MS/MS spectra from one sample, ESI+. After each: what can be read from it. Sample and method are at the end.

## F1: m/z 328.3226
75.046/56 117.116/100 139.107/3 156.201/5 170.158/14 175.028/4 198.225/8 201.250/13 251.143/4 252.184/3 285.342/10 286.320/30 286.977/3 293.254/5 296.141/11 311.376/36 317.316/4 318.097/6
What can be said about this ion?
The ion is C20H42NO2+. Much of the strong signal is not assigned to this ion. RT 452 s.

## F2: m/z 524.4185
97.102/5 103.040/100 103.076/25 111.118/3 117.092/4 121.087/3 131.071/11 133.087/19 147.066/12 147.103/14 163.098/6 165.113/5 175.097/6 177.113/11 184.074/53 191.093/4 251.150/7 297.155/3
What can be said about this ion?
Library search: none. No formula scored well. By mass alone: 165.113 C7H17O4+, 163.098 C7H15O4+, 147.103 C7H15O3+, 147.066 C6H11O4+, 133.087 C6H13O3+, 131.071 C6H11O3+, 103.076 C5H11O2+, 103.040 C4H7O3+, 97.102 C7H13+. RT 454 s.

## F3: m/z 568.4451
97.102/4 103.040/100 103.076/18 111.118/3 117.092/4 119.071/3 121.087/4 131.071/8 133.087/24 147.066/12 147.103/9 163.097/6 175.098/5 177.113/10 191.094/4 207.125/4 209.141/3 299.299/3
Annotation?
Best ion formula, uncertain: C29H62NO9+. RT 456 s.
Fragment ions: 103.040 C4H7O3+; 103.076 C5H11O2+; 117.092 C6H13O2+; 121.087 C5H13O3+; 131.071 C6H11O3+; 133.087 C6H13O3+; 147.066 C6H11O4+; 147.103 C7H15O3+; 163.097 C7H15O4+; 175.098 C8H15O4+; 177.113 C8H17O4+; 207.125 C9H19O5+

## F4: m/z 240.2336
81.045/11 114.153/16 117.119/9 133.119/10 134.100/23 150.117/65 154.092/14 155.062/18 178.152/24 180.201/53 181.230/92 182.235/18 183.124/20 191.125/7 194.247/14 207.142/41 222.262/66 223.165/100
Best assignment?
Best ion formula, uncertain: C15H30NO+. A better scan would help confirm this. Much of the strong signal is not assigned to this ion. RT 457 s.

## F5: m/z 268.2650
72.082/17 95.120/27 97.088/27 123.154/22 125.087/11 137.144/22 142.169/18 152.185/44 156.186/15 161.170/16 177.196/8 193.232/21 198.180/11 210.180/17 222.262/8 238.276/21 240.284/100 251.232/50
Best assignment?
Best ion formula, uncertain: C17H34NO+. A better scan would help confirm this. Much of the strong signal is not assigned to this ion. RT 458 s.

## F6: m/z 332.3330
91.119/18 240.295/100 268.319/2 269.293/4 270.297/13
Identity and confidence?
Best ion formula, uncertain: C23H42N+. Much of the strong signal is not assigned to this ion. RT 460 s.

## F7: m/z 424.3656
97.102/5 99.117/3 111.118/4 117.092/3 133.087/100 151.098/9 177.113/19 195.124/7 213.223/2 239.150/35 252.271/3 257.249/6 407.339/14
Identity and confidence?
Likely Laureth-5, CCCCCCCCCCCCOCCOCCOCCOCCOCCO or a close isomer (C22H46O6, [M+NH4]+). Class: Organooxygen compounds. RT 463 s.
Fragment ions: 97.102 C7H13+; 151.098 C6H15O4+; 195.124 C8H19O5+; 239.150 C10H23O6+ loss of C12H27N; 407.339 C22H47O6+ loss of NH3
Ranked candidates for C22H46O6 [M+NH4]+: Laureth-5, CCCCCCCCCCCCOCCOCCOCCOCCOCCO (76%); not listed (24%)

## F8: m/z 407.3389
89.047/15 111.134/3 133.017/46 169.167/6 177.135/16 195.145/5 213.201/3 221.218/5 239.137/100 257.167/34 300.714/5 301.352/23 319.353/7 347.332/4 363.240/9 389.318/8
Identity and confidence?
The ion is C22H47O6+. A better scan would help confirm this. Much of the strong signal is not assigned to this ion. RT 466 s.

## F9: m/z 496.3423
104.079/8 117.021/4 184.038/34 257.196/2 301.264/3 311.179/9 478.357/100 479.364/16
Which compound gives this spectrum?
Best ion formula, uncertain: C24H51NO7P+. Much of the strong signal is not assigned to this ion. RT 470 s.

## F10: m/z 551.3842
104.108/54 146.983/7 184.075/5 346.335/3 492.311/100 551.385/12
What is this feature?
Best ion formula, uncertain: C32H52N2NaO4+. Another ion of the same compound would help confirm this. RT 472 s.
Fragment ions: 104.108 C5H14NO+; 184.075 C10H11NNaO+; 492.311 C29H43NNaO4+ loss of C3H9N; 551.385 C32H52N2NaO4+ precursor

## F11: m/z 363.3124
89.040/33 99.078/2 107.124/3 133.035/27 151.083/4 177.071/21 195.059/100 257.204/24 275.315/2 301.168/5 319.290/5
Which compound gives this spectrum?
The ion is C20H43O5+. A better scan would help confirm this. Much of the strong signal is not assigned to this ion. RT 474 s.

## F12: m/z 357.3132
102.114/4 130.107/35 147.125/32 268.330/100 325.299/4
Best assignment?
The ion is C20H41N2O3+. A better scan would help confirm this. Much of the strong signal is not assigned to this ion. RT 479 s.

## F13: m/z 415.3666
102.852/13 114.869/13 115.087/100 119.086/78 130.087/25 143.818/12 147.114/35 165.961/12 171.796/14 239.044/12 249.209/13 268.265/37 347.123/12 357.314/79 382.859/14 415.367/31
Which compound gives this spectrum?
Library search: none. Ranked ion formulas (unconfirmed): C22H47N4O3+ 0.17. By mass alone: 147.114 C6H15N2O2+, 130.087 C6H12NO2+, 119.086 C9H11+, 115.087 C5H11N2O+. RT 479 s.

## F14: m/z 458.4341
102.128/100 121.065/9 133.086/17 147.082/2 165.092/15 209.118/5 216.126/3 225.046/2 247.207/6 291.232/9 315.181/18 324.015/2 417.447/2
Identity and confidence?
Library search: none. Ranked ion formulas (unconfirmed): C26H56N3O3+ 0.26. By mass alone: 165.092 C10H13O2+, 121.065 C8H9O+, 102.128 C6H16N+. RT 482 s.

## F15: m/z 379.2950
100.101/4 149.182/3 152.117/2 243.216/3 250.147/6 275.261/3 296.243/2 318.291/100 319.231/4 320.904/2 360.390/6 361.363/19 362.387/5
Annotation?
The ion is C20H40N2NaO3+. Another ion of the same compound would help confirm this. RT 483 s.

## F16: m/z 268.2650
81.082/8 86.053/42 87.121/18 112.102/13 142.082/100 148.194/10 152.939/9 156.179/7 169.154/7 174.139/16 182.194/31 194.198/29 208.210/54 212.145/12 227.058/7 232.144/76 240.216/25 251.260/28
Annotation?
Best ion formula, uncertain: C17H34NO+. A better scan would help confirm this. Much of the strong signal is not assigned to this ion. RT 485 s.

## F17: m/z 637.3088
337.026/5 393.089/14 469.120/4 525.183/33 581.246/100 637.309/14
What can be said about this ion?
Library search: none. Ranked ion formulas (unconfirmed): C33H51O8P2+ 0.43. Precursor loses C4H8 to 581.246. RT 486 s.

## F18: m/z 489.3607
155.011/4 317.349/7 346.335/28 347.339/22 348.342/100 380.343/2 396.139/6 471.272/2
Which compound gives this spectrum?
The ion is C30H49O5+. A better scan would help confirm this. RT 490 s.
Ranked candidates for C30H48O5 [M+H]+: bayogenin, CC1(C)CCC2(C(=O)O)CCC3(C)C(=CCC4C5(C)CC(O)C(O)C(C)(CO)C5CCC43C)C2C1 (11%); not listed (89%)

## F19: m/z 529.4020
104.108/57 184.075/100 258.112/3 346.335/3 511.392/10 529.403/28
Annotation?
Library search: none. Ranked ion formulas (unconfirmed): C32H53N2O4+ 0.82. The first would be C32H52N2O4 as [M+H]+. Assuming C32H53N2O4+: fragment formulas: 511.392 C32H51N2O3+, 104.108 C5H14NO+. RT 490 s.

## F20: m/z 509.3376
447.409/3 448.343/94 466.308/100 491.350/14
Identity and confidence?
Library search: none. Ranked ion formulas (unconfirmed): C24H50N2O7P+ 0.41. RT 495 s.

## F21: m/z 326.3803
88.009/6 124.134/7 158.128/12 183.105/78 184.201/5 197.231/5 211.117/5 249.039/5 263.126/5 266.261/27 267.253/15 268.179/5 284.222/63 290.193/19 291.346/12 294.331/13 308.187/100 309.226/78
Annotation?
Best ion formula, uncertain: C22H48N+. A better scan would help confirm this. Much of the strong signal is not assigned to this ion. RT 495 s.

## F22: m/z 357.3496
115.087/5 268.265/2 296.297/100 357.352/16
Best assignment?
Likely formula C21H44N2O2 ([M+H]+, ion C21H45N2O2+). RT 497 s.
Fragment ions: 115.087 C5H11N2O+; 296.297 C19H38NO+ loss of C2H7NO; 357.352 C21H45N2O2+ precursor
Ranked candidates for C21H44N2O2 [M+H]+: 3-(hexadecanoylamino)-N,N-dimethylpropan-1-amine oxide, CCCCCCCCCCCCCCCC(=O)NCCC[N+](C)(C)[O-] (15%); N-[3-(2-hydroxyethylamino)propyl]hexadecanamide, CCCCCCCCCCCCCCCC(=O)NCCCNCCO (7%); not listed (78%)

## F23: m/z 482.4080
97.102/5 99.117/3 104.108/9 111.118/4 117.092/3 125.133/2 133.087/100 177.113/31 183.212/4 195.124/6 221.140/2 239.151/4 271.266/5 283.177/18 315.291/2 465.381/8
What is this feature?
Likely formula C25H52O7 ([M+NH4]+, ion C25H56NO7+). RT 497 s.
Fragment ions: 97.102 C7H13+; 111.118 C8H15+; 183.212 C13H27+; 195.124 C8H19O5+; 239.151 C10H23O6+; 283.177 C12H27O7+ loss of C13H29N; 465.381 C25H53O7+ loss of NH3
Ranked candidates for C25H52O7 [M+NH4]+: CCCCCCCCCCCCCOCCOCCOCCOCCOCCOCCO (20%); CCCCCCCCCCCC(C)OCCOCCOCCOCCOCCOCCO (in silico) (8%); not listed (72%)

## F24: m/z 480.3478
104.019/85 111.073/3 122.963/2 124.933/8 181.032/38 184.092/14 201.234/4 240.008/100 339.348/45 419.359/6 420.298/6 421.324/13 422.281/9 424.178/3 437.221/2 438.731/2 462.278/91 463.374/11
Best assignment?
Best ion formula, uncertain: C24H51NO6P+. Much of the strong signal is not assigned to this ion. RT 502 s.

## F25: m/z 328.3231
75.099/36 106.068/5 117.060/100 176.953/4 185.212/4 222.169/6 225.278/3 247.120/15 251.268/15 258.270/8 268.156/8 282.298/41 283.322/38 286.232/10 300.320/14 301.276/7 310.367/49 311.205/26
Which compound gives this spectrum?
Best ion formula, uncertain: C20H42NO2+. Much of the strong signal is not assigned to this ion. RT 502 s.

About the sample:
Organism or sample type: Homo sapiens
Acquired on: LTQ Orbitrap Velos
Preparation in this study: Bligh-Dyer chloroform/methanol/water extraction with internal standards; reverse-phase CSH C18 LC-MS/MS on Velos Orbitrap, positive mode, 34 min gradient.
Sample: time: 48 h; treatment: viral protein NSP4 plasmid; material: cells; strain: HEK293T
Study: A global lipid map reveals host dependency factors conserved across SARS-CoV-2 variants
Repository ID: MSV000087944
